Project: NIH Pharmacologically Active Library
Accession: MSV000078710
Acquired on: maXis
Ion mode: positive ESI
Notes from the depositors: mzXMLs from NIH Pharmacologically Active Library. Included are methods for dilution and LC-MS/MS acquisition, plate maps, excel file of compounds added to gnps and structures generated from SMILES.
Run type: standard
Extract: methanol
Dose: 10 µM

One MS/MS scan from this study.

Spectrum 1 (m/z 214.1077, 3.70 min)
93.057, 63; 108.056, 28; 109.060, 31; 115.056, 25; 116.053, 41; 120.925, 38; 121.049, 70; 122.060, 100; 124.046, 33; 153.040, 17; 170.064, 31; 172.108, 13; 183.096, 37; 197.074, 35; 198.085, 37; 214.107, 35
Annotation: [M+H]+ of C11H11N5, probably phenazopyridine, N=c1ccc(N=Nc2ccccc2)c(N)[nH]1.
